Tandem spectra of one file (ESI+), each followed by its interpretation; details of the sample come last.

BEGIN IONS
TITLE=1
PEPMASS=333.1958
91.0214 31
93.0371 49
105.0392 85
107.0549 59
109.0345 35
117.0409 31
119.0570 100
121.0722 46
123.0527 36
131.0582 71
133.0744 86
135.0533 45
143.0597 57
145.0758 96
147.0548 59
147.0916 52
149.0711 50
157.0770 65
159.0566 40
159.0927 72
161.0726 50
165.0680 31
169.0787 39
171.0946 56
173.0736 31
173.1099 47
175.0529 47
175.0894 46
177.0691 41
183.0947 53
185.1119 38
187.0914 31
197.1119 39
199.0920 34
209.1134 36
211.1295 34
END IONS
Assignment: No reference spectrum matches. No confident formula. Observed at 3.3 min.

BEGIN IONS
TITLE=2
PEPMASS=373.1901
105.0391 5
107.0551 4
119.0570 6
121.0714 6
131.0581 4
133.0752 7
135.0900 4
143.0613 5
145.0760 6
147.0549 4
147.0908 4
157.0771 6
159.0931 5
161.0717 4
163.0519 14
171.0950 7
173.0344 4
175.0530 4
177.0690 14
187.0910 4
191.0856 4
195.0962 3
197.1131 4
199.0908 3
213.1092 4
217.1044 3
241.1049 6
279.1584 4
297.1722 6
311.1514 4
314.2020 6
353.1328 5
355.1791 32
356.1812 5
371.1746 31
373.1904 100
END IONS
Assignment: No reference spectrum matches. No confident formula. Mass differences fit H2O to 355.1791. Observed at 3.3 min.

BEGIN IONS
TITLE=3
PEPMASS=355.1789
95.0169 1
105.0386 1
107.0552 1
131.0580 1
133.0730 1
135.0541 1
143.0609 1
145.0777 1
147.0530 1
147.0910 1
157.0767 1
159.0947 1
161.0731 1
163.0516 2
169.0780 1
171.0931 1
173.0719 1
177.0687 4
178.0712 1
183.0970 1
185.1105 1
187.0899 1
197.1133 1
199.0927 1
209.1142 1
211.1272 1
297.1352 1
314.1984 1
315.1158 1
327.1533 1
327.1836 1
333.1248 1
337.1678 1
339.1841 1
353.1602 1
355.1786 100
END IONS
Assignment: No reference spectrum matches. No confident formula. Mass differences fit H2O to 337.1678, CO to 327.1836. Small ions: 143.0609 C9H7N2+. Observed at 3.3 min.

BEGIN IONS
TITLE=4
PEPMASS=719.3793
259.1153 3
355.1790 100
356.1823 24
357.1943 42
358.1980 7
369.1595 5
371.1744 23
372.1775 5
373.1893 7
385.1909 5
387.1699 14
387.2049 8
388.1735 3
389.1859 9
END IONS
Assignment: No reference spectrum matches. Ranked ion formulas (unconfirmed): C34H59N2O12S+ (score 0.27, explains 100%). Observed at 3.3 min.

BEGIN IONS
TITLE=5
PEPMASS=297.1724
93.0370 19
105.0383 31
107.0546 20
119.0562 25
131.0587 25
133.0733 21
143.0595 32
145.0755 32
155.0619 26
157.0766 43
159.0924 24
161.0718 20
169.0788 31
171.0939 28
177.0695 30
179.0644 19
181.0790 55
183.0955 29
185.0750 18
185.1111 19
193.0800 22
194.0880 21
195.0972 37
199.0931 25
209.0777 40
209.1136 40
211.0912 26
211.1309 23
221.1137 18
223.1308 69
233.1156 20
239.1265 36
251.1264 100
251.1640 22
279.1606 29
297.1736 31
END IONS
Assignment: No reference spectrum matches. No confident formula. Mass differences fit H2O to 279.1606. Observed at 3.4 min.

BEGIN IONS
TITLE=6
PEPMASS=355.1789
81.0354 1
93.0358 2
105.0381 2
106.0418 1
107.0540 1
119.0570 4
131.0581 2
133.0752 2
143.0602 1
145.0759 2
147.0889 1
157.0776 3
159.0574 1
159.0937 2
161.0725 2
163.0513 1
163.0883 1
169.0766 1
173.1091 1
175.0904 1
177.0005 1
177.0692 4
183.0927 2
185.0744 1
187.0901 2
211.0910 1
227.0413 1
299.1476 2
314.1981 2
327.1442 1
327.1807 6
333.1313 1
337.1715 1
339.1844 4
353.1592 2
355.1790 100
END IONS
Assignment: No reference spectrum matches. No confident formula. Small ions: 169.0766 C11H9N2+, 143.0602 C9H7N2+. Observed at 3.4 min.

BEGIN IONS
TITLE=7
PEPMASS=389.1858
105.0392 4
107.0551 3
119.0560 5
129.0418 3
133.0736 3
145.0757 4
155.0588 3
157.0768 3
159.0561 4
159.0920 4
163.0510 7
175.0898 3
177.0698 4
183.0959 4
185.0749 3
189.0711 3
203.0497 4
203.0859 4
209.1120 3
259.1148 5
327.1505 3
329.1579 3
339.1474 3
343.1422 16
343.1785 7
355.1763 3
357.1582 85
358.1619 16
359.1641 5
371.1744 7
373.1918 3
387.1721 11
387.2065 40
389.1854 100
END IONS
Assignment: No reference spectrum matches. No confident formula. Mass differences fit CH4O to 357.1582, C2H6O to 343.1422. Observed at 3.4 min.

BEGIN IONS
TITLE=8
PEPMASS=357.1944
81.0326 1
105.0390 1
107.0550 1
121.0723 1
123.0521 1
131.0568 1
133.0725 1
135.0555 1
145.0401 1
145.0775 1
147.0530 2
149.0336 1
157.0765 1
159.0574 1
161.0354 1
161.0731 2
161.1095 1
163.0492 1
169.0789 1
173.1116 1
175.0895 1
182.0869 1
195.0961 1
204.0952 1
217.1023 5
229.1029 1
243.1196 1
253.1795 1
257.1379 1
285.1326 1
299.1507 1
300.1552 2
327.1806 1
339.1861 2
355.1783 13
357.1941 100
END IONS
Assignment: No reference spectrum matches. Ranked ion formulas (unconfirmed): C17H30N2O4P+ (score 0.61, explains 33%). If right, neutral C17H29N2O4P, [M+H]+. Under C17H30N2O4P+: assigned ions: 145.0401 C8H5N2O+, 135.0555 C7H7N2O+, 81.0326 C5H5O+. Observed at 3.4 min.

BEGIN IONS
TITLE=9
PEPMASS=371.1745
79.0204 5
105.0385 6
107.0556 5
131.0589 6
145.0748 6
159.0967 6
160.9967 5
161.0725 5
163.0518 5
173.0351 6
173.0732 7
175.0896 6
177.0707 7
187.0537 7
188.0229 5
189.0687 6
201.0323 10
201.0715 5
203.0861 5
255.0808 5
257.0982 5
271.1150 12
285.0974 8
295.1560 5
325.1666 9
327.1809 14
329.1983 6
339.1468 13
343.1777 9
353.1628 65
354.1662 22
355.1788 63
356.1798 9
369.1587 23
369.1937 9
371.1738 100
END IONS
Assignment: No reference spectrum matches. No confident formula. Mass differences fit H2O to 353.1628, CH4O to 339.1468. Observed at 3.4 min.

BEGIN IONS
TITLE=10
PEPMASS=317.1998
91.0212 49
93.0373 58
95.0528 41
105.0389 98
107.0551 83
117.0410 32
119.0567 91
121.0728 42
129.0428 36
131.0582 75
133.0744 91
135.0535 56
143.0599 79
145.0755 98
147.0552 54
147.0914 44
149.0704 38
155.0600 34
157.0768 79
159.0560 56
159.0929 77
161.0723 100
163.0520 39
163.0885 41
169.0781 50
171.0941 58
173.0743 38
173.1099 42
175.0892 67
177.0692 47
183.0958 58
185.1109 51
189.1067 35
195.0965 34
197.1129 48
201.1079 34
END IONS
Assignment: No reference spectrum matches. No confident formula. Small ions: 143.0599 C9H7N2+. Observed at 3.4 min.

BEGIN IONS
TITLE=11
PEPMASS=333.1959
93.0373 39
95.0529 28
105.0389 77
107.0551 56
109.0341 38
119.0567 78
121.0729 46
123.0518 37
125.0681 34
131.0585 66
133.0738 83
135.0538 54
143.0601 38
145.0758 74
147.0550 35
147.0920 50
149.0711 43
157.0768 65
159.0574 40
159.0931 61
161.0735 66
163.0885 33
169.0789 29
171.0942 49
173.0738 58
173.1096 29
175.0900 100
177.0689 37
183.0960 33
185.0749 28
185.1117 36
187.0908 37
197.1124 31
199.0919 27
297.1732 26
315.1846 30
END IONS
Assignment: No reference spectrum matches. No confident formula. Mass differences fit H2O to 315.1846, 2 H2O to 297.1732. Small ions: 143.0601 C9H7N2+. Observed at 3.5 min.

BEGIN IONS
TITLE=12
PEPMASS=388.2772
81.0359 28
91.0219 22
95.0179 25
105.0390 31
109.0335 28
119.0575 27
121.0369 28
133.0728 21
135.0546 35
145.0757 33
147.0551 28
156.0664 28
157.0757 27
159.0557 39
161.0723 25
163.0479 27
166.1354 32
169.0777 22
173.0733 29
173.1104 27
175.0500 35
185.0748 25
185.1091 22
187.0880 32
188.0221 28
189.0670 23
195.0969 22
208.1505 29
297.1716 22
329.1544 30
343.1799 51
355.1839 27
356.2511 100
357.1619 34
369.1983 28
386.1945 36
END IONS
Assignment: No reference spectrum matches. No confident formula. Mass differences fit CH4O to 356.2511. Observed at 3.5 min.

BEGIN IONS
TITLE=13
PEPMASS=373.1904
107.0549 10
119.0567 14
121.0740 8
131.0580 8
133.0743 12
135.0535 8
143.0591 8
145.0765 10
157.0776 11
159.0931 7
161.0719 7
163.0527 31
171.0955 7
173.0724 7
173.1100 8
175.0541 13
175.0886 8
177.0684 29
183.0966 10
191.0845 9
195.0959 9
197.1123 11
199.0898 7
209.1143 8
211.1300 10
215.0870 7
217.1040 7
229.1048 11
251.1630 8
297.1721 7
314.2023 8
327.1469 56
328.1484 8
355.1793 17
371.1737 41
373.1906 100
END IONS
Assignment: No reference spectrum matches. No confident formula. Mass differences fit H2O to 355.1793, C2H6O to 327.1469. Observed at 3.5 min.

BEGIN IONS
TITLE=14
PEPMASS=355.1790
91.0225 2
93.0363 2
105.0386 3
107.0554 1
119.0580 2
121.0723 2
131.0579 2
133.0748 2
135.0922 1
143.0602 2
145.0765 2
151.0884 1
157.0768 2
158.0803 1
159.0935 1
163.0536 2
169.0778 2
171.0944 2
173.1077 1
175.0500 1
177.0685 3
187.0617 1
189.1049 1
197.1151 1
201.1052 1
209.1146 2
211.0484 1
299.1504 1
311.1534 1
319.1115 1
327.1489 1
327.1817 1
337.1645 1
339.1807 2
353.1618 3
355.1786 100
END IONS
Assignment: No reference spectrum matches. No confident formula. Small ions: 173.1077 C11H13N2+, 143.0602 C9H7N2+, 135.0922 C8H11N2+. Observed at 3.6 min.

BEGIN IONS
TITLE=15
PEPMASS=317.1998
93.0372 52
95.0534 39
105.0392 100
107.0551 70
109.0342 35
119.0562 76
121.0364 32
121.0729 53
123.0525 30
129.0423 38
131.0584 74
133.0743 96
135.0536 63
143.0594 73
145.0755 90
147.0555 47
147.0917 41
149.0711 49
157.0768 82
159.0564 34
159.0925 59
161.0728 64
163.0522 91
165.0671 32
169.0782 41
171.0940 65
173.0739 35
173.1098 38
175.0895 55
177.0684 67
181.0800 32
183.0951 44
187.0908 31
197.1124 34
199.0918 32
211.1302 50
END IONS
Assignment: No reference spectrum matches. No confident formula. Observed at 3.6 min.

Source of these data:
Organism: Sarcophyton glaucum
MS platform: maXis
Study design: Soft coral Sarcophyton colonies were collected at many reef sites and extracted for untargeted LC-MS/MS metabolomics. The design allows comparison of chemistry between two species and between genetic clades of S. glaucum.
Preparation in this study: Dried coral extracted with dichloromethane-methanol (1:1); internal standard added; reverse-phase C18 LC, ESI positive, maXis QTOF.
Sample: material: soft coral tissue, dried; method: C18 reverse phase, ESI positive, maXis; latitude and longitude as deposited: 7.54 N, 134.47 E; genotype: clade D; extract: dichloromethane-methanol (1:1)
Data set: Sarcophyton coral samples from Palau
